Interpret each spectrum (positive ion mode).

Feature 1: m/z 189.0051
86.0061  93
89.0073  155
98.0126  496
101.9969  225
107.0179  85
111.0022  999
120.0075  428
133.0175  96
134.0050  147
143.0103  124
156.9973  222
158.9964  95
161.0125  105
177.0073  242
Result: Best ion formula, uncertain: C7H9O2S2+. Possibly formed in the source. Much of the strong signal is not assigned to this ion. Observed at 263 s.

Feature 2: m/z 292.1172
91.0544  479 = C7H7+
97.0286  605 = C5H5O2+
103.0543  198 = C8H7+
112.0395  507 = C5H6NO2+
120.0810  335 = C8H10N+
130.0653  217 = C9H8N+
132.0116  284
143.0580  272
159.0920  254
188.0015  379
190.0172  238
244.0975  203 = C14H14NO3+
246.1130  360 = C14H16NO3+
292.1181  999 = C15H18NO5+ (precursor)
Result: Best ion formula, uncertain: C15H18NO5+. Observed at 263 s.

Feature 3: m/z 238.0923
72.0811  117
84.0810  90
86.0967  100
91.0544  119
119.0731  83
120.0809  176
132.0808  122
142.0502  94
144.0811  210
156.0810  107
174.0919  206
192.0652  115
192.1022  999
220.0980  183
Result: By mass alone: 72.0811 C4H10N+. Formula: undetermined. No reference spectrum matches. Observed at 264 s.

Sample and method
Source given for the study: Solanum lycopersicum
Acquired on: Q Exactive
Sample metadata: method: Scherzo column, positive ESI, Q Exactive; extract: methanol-water (1:1)
Project: Tomato Endophyte Positive Mode
